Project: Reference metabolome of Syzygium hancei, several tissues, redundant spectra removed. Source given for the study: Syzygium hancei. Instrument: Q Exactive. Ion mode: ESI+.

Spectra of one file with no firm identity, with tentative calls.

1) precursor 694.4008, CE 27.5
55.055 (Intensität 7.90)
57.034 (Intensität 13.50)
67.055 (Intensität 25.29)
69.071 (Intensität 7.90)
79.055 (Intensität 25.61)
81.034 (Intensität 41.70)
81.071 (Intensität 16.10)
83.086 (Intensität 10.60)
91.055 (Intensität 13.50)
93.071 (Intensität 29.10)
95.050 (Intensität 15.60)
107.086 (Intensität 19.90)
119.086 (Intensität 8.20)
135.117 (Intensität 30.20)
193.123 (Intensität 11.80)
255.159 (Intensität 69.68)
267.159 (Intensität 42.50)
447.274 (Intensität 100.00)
C33H60NO14+; most likely C33H56O14 as [M+NH4]+. No structure assigned. Estimated probability 0.95.
Peak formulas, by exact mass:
- 267.159 C15H23O4+
- 255.159 C14H23O4+
- 193.123 C12H17O2+
- 135.117 C10H15+
- 119.086 C9H11+
- 107.086 C8H11+
- 95.050 C6H7O+
- 93.071 C7H9+
- 91.055 C7H7+
- 83.086 C6H11+
- 81.071 C6H9+
- 81.034 C5H5O+
- 79.055 C6H7+
- 69.071 C5H9+
- 67.055 C5H7+
- 57.034 C3H5O+
- 55.055 C4H7+

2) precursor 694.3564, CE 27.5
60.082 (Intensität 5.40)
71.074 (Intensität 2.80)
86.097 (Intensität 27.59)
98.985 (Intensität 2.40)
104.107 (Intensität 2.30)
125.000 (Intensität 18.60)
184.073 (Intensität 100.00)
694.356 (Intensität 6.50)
Formula candidates: C37H53NNaO10+ (score 0.44, explains 63%).

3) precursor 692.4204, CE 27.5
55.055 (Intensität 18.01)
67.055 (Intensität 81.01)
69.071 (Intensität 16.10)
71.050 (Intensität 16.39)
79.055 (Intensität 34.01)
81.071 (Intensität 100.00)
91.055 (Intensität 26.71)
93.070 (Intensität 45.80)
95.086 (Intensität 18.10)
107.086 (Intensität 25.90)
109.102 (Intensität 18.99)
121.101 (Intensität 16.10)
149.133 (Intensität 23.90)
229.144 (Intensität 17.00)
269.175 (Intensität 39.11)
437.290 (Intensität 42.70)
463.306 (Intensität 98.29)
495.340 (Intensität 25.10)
Tentative composition C34H62NO13+. Estimated probability 0.63.
Peak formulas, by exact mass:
- 437.290 C25H41O6+
- 269.175 C15H25O4+
- 229.144 C12H21O4+
- 149.133 C11H17+
- 121.101 C9H13+
- 109.102 C8H13+
- 107.086 C8H11+
- 95.086 C7H11+
- 93.070 C7H9+
- 91.055 C7H7+
- 81.071 C6H9+
- 79.055 C6H7+
- 71.050 C4H7O+
- 69.071 C5H9+
- 67.055 C5H7+
- 55.055 C4H7+

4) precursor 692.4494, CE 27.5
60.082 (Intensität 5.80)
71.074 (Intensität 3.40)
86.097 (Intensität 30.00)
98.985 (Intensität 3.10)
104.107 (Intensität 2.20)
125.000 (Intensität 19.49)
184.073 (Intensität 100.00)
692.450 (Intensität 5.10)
Tentative composition C35H67NO10P+.
Peak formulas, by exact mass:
- 692.450 precursor
- 184.073 C5H15NO4P+
- 125.000 C2H6O4P+
- 86.097 C5H12N+
- 60.082 C3H10N+

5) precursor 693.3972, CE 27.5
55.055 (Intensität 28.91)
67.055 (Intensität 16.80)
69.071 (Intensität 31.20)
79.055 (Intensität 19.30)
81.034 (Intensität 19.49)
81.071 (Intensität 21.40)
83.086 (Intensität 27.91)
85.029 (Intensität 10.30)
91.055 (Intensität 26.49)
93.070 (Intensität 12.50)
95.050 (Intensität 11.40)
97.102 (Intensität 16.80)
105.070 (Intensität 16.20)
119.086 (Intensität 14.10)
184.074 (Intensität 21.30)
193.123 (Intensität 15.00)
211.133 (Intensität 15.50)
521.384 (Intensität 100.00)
Tentative composition C34H62O12P+.
Peak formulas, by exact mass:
- 521.384 C31H53O6+
- 211.133 C12H19O3+
- 193.123 C12H17O2+
- 184.074 C9H12O4+•
- 119.086 C9H11+
- 105.070 C8H9+
- 97.102 C7H13+
- 95.050 C6H7O+
- 93.070 C7H9+
- 91.055 C7H7+
- 85.029 C4H5O2+
- 83.086 C6H11+
- 81.071 C6H9+
- 81.034 C5H5O+
- 79.055 C6H7+
- 69.071 C5H9+
- 67.055 C5H7+
- 55.055 C4H7+

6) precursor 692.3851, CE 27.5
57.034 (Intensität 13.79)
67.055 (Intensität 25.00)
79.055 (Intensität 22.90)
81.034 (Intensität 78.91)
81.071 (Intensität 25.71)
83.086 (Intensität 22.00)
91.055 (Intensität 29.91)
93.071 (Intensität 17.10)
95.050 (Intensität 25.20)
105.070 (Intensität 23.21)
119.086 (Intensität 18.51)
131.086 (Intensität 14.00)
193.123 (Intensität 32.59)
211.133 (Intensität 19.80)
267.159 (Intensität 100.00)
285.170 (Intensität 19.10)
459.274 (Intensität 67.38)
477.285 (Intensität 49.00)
Likely the lipid MGDG 24:4;O4 (C33H54O14, [M+NH4]+). Estimated probability 0.70.
Peak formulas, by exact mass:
- 285.170 C15H25O5+
- 267.159 C15H23O4+
- 211.133 C12H19O3+
- 193.123 C12H17O2+
- 131.086 C10H11+
- 119.086 C9H11+
- 105.070 C8H9+
- 95.050 C6H7O+
- 93.071 C7H9+
- 91.055 C7H7+
- 83.086 C6H11+
- 81.071 C6H9+
- 81.034 C5H5O+
- 79.055 C6H7+
- 67.055 C5H7+
- 57.034 C3H5O+

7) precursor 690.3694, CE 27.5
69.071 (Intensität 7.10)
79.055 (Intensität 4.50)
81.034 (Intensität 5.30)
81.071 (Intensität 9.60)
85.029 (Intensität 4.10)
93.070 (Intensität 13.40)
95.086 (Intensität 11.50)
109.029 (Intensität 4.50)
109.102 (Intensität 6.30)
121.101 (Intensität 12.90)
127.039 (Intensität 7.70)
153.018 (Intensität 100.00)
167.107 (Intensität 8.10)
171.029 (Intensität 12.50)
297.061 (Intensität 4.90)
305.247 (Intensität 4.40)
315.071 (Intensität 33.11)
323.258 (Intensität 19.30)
Tentative composition C33H56NO14+. Estimated probability 0.63.
Peak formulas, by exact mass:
- 323.258 C20H35O3+
- 315.071 C13H15O9+
- 297.061 C13H13O8+
- 171.029 C7H7O5+
- 167.107 C10H15O2+
- 153.018 C7H5O4+
- 127.039 C6H7O3+
- 121.101 C9H13+
- 109.102 C8H13+
- 109.029 C6H5O2+
- 95.086 C7H11+
- 93.070 C7H9+
- 85.029 C4H5O2+
- 81.071 C6H9+
- 81.034 C5H5O+
- 79.055 C6H7+
- 69.071 C5H9+

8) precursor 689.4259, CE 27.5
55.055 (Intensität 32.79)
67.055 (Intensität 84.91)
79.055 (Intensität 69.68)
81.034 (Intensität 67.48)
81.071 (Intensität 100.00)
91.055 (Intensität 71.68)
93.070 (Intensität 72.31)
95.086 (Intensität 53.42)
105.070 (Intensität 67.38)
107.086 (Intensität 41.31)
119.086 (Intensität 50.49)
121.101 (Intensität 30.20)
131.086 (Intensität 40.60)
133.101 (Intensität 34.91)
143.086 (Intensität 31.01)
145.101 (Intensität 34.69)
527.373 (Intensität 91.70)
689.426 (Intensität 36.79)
Mass differences fit C6H10O5 to 527.373. By mass alone: 145.101 C11H13+, 143.086 C11H11+, 133.101 C10H13+, 131.086 C10H11+, 121.101 C9H13+, 119.086 C9H11+, 107.086 C8H11+, 105.070 C8H9+, 95.086 C7H11+, 93.070 C7H9+, 91.055 C7H7+. Often a marker: 91.055 (benzyl or tropylium); isomers are possible.

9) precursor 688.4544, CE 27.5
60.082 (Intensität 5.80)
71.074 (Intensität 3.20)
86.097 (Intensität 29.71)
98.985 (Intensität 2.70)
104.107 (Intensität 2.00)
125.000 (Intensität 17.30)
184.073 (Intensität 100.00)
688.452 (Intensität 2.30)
Tentative composition C36H67NO9P+. Class: Glycerophospholipids. Estimated probability 0.88.
Peak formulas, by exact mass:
- 688.452 precursor
- 184.073 C5H15NO4P+
- 125.000 C2H6O4P+
- 86.097 C5H12N+
- 60.082 C3H10N+

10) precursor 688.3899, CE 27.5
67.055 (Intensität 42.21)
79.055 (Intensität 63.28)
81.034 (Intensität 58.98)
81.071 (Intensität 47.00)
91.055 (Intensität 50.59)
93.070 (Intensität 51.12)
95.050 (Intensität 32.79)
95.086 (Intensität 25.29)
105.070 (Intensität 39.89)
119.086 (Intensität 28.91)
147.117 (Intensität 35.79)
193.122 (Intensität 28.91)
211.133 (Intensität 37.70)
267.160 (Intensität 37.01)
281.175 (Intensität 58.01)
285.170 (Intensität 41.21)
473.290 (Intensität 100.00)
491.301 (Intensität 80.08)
C34H58NO13+; most likely C34H54O13 as [M+NH4]+. No structure assigned. Estimated probability 0.88.
Peak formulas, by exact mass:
- 491.301 C28H43O7+
- 285.170 C15H25O5+
- 281.175 C16H25O4+
- 267.160 C15H23O4+
- 211.133 C12H19O3+
- 193.122 C12H17O2+
- 147.117 C11H15+
- 119.086 C9H11+
- 105.070 C8H9+
- 95.086 C7H11+
- 95.050 C6H7O+
- 93.070 C7H9+
- 91.055 C7H7+
- 81.071 C6H9+
- 81.034 C5H5O+
- 79.055 C6H7+
- 67.055 C5H7+

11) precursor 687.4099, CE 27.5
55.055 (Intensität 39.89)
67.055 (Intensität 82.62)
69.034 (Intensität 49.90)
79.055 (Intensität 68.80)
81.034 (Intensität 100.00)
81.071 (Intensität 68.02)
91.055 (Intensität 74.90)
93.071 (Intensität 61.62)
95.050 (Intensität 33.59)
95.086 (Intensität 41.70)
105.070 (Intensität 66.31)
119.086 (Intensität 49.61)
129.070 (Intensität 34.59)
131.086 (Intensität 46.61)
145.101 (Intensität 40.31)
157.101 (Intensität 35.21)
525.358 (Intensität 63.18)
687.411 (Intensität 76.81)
Mass differences fit C6H10O5 to 525.358. By mass alone: 157.101 C12H13+, 145.101 C11H13+, 131.086 C10H11+, 129.070 C10H9+, 119.086 C9H11+, 105.070 C8H9+, 91.055 C7H7+. Often a marker: 91.055 (benzyl or tropylium); isomers are possible.

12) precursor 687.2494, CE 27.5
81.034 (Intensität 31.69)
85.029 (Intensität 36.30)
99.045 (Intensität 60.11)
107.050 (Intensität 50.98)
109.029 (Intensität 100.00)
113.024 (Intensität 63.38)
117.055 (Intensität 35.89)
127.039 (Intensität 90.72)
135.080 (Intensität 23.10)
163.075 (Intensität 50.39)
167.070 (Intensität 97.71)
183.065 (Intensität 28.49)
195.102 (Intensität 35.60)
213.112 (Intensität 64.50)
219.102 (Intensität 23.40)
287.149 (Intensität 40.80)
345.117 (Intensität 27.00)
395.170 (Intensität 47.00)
C31H43O17+; most likely C31H42O17 as [M+H]+. No structure assigned. Estimated probability 0.88.
Peak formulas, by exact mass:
- 395.170 C20H27O8+
- 287.149 C14H23O6+
- 219.102 C13H15O3+
- 213.112 C11H17O4+
- 195.102 C11H15O3+
- 183.065 C9H11O4+
- 167.070 C9H11O3+
- 163.075 C10H11O2+
- 135.080 C9H11O+
- 127.039 C6H7O3+
- 117.055 C5H9O3+
- 113.024 C5H5O3+
- 109.029 C6H5O2+
- 107.050 C7H7O+
- 99.045 C5H7O2+
- 85.029 C4H5O2+
- 81.034 C5H5O+

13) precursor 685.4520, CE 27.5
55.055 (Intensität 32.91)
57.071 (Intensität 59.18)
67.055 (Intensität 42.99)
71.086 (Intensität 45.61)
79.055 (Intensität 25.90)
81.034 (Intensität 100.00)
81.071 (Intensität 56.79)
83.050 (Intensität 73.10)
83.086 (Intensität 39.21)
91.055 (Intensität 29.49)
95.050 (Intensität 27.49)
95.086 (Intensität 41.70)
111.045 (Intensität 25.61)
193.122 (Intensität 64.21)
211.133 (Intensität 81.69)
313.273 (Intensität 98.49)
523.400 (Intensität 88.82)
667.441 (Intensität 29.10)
Tentative composition C37H65O11+. Estimated probability 0.63.
Peak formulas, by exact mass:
- 667.441 C37H63O10+
- 523.400 C31H55O6+
- 313.273 C19H37O3+
- 211.133 C12H19O3+
- 193.122 C12H17O2+
- 111.045 C6H7O2+
- 95.086 C7H11+
- 95.050 C6H7O+
- 91.055 C7H7+
- 83.086 C6H11+
- 83.050 C5H7O+
- 81.071 C6H9+
- 81.034 C5H5O+
- 79.055 C6H7+
- 71.086 C5H11+
- 67.055 C5H7+
- 57.071 C4H9+
- 55.055 C4H7+

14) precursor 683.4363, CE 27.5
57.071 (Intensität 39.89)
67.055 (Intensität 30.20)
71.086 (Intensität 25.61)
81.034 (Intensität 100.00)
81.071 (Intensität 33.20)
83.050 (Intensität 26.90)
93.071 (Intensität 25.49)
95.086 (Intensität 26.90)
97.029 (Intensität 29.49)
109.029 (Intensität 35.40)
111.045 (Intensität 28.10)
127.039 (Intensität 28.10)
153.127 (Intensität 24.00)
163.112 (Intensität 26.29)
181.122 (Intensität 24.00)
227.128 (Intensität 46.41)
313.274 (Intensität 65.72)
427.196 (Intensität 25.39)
Tentative composition C37H63O11+. Estimated probability 0.78.
Peak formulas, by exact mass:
- 427.196 C21H31O9+
- 313.274 C19H37O3+
- 227.128 C12H19O4+
- 181.122 C11H17O2+
- 163.112 C11H15O+
- 153.127 C10H17O+
- 127.039 C6H7O3+
- 111.045 C6H7O2+
- 109.029 C6H5O2+
- 97.029 C5H5O2+
- 95.086 C7H11+
- 93.071 C7H9+
- 83.050 C5H7O+
- 81.071 C6H9+
- 81.034 C5H5O+
- 71.086 C5H11+
- 67.055 C5H7+
- 57.071 C4H9+

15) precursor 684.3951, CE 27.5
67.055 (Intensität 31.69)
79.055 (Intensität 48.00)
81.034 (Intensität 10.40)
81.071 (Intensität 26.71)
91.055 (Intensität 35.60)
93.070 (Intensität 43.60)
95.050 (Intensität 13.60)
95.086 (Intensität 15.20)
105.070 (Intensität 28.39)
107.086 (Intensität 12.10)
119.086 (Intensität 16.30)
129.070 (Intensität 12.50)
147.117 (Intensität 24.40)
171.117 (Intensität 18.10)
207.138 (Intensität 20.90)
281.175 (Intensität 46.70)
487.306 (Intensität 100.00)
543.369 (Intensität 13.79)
C35H58NO12+; most likely C35H54O12 as [M+NH4]+. No structure assigned. Estimated probability 0.76.
Peak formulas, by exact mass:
- 543.369 C33H51O6+
- 487.306 C29H43O6+
- 281.175 C16H25O4+
- 207.138 C13H19O2+
- 171.117 C13H15+
- 147.117 C11H15+
- 129.070 C10H9+
- 119.086 C9H11+
- 107.086 C8H11+
- 105.070 C8H9+
- 95.086 C7H11+
- 95.050 C6H7O+
- 93.070 C7H9+
- 91.055 C7H7+
- 81.071 C6H9+
- 81.034 C5H5O+
- 79.055 C6H7+
- 67.055 C5H7+

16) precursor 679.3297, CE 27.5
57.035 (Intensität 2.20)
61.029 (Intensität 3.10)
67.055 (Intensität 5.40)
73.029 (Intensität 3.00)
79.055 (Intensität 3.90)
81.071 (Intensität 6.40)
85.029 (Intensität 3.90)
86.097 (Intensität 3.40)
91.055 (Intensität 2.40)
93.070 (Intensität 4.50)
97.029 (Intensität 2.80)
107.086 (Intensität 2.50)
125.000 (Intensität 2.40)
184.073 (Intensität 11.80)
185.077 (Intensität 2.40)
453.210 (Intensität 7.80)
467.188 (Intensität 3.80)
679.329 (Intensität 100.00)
By mass alone: 107.086 C8H11+, 97.029 C5H5O2+, 93.070 C7H9+, 86.097 C5H12N+.

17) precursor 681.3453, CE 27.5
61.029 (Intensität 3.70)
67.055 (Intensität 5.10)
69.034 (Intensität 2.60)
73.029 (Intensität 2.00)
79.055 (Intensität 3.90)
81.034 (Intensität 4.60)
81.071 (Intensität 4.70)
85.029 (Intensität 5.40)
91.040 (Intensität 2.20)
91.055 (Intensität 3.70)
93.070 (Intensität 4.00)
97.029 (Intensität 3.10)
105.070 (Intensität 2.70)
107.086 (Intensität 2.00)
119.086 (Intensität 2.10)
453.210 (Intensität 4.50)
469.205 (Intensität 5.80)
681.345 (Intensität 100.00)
C33H54NaO13+; most likely C33H54O13 as [M+Na]+. No structure assigned. Estimated probability 0.79.
Peak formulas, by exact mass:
- 681.345 precursor
- 469.205 C21H34NaO10+
- 453.210 C21H34NaO9+
- 119.086 C9H11+
- 107.086 C8H11+
- 105.070 C8H9+
- 97.029 C5H5O2+
- 93.070 C7H9+
- 91.055 C7H7+
- 91.040 C3H7O3+
- 85.029 C4H5O2+
- 81.071 C6H9+
- 81.034 C5H5O+
- 79.055 C6H7+
- 73.029 C3H5O2+
- 69.034 C4H5O+
- 67.055 C5H7+
- 61.029 C2H5O2+

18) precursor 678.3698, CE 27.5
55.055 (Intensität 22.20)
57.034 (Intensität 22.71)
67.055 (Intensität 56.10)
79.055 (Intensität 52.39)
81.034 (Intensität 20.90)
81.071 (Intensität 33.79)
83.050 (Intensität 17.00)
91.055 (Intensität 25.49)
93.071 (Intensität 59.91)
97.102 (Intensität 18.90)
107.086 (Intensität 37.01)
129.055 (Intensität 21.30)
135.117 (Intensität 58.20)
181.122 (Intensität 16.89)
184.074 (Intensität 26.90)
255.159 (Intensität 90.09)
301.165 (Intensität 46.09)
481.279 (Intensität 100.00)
Tentative composition C32H56NO14+. Estimated probability 0.81.
Peak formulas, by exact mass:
- 301.165 C15H25O6+
- 255.159 C14H23O4+
- 184.074 C9H12O4+•
- 181.122 C11H17O2+
- 135.117 C10H15+
- 129.055 C6H9O3+
- 107.086 C8H11+
- 97.102 C7H13+
- 93.071 C7H9+
- 91.055 C7H7+
- 83.050 C5H7O+
- 81.071 C6H9+
- 81.034 C5H5O+
- 79.055 C6H7+
- 67.055 C5H7+
- 57.034 C3H5O+
- 55.055 C4H7+

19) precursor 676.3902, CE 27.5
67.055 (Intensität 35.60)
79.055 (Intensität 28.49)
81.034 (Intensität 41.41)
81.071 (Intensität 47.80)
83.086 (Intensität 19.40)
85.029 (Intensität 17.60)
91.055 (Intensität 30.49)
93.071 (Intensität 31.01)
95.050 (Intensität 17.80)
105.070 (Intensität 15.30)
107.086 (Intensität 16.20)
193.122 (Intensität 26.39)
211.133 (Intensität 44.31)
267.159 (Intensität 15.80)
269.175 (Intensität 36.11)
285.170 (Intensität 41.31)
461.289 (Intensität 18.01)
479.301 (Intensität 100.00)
C33H58NO13+; most likely C33H54O13 as [M+NH4]+. No structure assigned. Estimated probability 0.83.
Peak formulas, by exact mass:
- 479.301 C27H43O7+
- 285.170 C15H25O5+
- 269.175 C15H25O4+
- 267.159 C15H23O4+
- 211.133 C12H19O3+
- 193.122 C12H17O2+
- 107.086 C8H11+
- 105.070 C8H9+
- 95.050 C6H7O+
- 93.071 C7H9+
- 91.055 C7H7+
- 85.029 C4H5O2+
- 83.086 C6H11+
- 81.071 C6H9+
- 81.034 C5H5O+
- 79.055 C6H7+
- 67.055 C5H7+

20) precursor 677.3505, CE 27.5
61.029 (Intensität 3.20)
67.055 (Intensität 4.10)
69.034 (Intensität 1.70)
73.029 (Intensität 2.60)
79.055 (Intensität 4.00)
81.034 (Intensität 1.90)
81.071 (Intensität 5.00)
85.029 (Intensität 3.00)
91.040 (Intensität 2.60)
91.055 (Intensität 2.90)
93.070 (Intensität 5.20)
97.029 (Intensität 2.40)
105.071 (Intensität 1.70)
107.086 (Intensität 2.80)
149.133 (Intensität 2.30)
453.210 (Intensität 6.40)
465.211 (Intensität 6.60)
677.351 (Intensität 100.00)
Tentative composition C34H54NaO12+. Estimated probability 0.63.
Peak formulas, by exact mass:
- 677.351 precursor
- 465.211 C22H34NaO9+
- 453.210 C21H34NaO9+
- 149.133 C11H17+
- 107.086 C8H11+
- 105.071 C8H9+
- 97.029 C5H5O2+
- 93.070 C7H9+
- 91.055 C7H7+
- 91.040 C3H7O3+
- 85.029 C4H5O2+
- 81.071 C6H9+
- 81.034 C5H5O+
- 79.055 C6H7+
- 73.029 C3H5O2+
- 69.034 C4H5O+
- 67.055 C5H7+
- 61.029 C2H5O2+

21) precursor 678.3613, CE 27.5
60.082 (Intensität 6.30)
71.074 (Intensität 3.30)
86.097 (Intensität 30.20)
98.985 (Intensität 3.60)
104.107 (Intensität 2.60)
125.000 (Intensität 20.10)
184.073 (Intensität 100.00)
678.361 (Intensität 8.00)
Tentative composition C32H57NO12P+. Estimated probability 0.66.
Peak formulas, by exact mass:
- 678.361 precursor
- 184.073 C5H15NO4P+
- 125.000 C2H6O4P+
- 86.097 C5H12N+
- 60.082 C3H10N+

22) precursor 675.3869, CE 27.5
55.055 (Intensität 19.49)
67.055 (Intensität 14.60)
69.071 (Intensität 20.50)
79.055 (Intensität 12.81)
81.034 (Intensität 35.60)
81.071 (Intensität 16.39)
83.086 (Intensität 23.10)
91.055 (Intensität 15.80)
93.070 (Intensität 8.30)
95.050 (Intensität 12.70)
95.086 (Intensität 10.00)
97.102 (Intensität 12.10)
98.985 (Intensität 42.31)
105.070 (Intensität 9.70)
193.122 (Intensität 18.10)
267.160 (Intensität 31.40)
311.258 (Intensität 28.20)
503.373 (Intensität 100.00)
Tentative composition C34H60O11P+.
Peak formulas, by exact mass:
- 503.373 C31H51O5+
- 311.258 C19H35O3+
- 267.160 C15H23O4+
- 193.122 C12H17O2+
- 105.070 C8H9+
- 98.985 H4O4P+
- 97.102 C7H13+
- 95.086 C7H11+
- 95.050 C6H7O+
- 93.070 C7H9+
- 91.055 C7H7+
- 83.086 C6H11+
- 81.071 C6H9+
- 81.034 C5H5O+
- 79.055 C6H7+
- 69.071 C5H9+
- 67.055 C5H7+
- 55.055 C4H7+

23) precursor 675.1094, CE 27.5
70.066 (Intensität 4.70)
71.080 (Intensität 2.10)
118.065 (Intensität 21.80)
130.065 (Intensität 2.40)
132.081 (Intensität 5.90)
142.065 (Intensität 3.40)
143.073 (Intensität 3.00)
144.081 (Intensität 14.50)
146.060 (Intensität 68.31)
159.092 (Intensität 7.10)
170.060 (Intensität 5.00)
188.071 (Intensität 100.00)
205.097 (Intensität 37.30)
By mass alone: 159.092 C10H11N2+, 144.081 C10H10N+, 132.081 C9H10N+, 118.065 C8H8N+. Formula candidates: C32H23N2O15+ (score 0.10, explains 86%).

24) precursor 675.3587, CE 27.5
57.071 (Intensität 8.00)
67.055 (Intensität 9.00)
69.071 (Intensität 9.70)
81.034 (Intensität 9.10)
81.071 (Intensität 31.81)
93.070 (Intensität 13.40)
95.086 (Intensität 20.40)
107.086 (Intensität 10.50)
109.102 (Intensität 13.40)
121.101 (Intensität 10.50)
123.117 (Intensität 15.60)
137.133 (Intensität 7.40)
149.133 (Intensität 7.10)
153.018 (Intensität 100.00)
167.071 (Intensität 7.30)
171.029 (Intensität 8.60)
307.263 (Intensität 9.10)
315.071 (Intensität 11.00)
Tentative composition C33H55O14+. Estimated probability 0.53.
Peak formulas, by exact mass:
- 315.071 C13H15O9+
- 307.263 C20H35O2+
- 171.029 C7H7O5+
- 167.071 C9H11O3+
- 153.018 C7H5O4+
- 149.133 C11H17+
- 137.133 C10H17+
- 123.117 C9H15+
- 121.101 C9H13+
- 109.102 C8H13+
- 107.086 C8H11+
- 95.086 C7H11+
- 93.070 C7H9+
- 81.071 C6H9+
- 81.034 C5H5O+
- 69.071 C5H9+
- 67.055 C5H7+
- 57.071 C4H9+

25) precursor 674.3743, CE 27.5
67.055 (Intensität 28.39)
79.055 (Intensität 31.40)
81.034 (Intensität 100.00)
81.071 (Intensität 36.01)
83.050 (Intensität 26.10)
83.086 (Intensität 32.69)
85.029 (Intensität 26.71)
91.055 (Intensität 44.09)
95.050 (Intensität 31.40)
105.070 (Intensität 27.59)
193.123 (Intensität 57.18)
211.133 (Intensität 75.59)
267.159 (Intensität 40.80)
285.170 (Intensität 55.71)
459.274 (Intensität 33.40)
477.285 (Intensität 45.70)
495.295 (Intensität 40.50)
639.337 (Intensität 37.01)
C33H56NO13+; most likely C33H52O13 as [M+NH4]+. No structure assigned. Estimated probability 0.89.
Peak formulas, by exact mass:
- 639.337 C33H51O12+
- 495.295 C27H43O8+
- 477.285 C27H41O7+
- 285.170 C15H25O5+
- 267.159 C15H23O4+
- 211.133 C12H19O3+
- 193.123 C12H17O2+
- 105.070 C8H9+
- 95.050 C6H7O+
- 91.055 C7H7+
- 85.029 C4H5O2+
- 83.086 C6H11+
- 83.050 C5H7O+
- 81.071 C6H9+
- 81.034 C5H5O+
- 79.055 C6H7+
- 67.055 C5H7+
